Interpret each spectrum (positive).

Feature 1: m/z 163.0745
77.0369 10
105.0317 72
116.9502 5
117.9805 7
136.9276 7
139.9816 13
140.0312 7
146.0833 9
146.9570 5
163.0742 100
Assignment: Ion formula C10H11O2+; adduct and structure open. A better scan would help confirm this. RT = 12.8 min

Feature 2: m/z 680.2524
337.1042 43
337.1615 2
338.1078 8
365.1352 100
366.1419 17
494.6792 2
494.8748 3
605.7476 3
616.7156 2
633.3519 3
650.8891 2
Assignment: Ranked ion formulas (unconfirmed): C30H43NNaO15+ (63% of fragment height). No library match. RT = 12.8 min

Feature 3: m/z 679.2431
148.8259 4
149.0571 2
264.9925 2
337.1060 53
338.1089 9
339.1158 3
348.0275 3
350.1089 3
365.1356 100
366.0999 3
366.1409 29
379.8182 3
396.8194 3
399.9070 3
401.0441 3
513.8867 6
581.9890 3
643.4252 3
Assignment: Best ion formula, uncertain: C35H35N8O5S+. A better scan would help confirm this. Confidence 0.73. RT = 12.9 min.
Possible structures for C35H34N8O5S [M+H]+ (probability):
[C-]#[N+]C(=Cc1cc2c(s1)-c1ccc(N(C)CCOC(=O)NCc3ccc(COc4nc(N)nc5nc[nH]c45)cc3)cc1C2(C)C)C(=O)OC (0.13)
COC(=O)C(C#N)=Cc1cc2c(s1)-c1ccc(N(C)CCOC(=O)NCc3ccc(COc4nc(N)nc5nc[nH]c45)cc3)cc1C2(C)C (0.05)
none of these (0.82)

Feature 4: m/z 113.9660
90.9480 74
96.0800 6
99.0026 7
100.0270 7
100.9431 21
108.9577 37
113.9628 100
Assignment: Likely iron adduct ion: FeC2H4NO+. Confidence 0.96. RT = 12.9 min

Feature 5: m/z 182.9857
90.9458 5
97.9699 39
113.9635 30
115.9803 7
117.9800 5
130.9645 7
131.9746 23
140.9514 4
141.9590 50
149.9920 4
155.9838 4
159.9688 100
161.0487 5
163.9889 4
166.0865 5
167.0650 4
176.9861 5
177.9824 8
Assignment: Likely inorganic or metal-containing ion. Confidence 0.80. RT = 13.0 min

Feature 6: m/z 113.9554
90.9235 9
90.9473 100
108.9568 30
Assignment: Likely inorganic or metal-containing ion. Confidence 0.80. RT = 13.0 min

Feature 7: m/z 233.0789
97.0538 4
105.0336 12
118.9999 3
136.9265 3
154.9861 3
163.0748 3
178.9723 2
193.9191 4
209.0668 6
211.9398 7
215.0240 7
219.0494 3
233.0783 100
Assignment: Best ion formula, uncertain: C11H14NaO4+. A better scan would help confirm this. RT = 13.0 min

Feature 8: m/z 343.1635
105.0326 36 C7H5O+
106.0401 5
158.9154 8
163.0742 100 C10H11O2+
164.0783 13
216.0293 3
235.9163 3
237.1527 3
256.9813 4
283.0275 3
296.8639 3
300.9398 4
306.8751 3
324.8817 3
333.7988 3
340.4021 3
341.1973 3
341.2700 5
Assignment: Best ion formula, uncertain: C19H23N2O4+. A better scan would help confirm this. Confidence 0.80. RT = 13.0 min

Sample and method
Organism: Homo sapiens
Instrument: maXis
Study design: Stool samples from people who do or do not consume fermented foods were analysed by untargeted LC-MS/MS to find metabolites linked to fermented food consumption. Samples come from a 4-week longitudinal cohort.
Material: feces
Title: Danone fermentation study
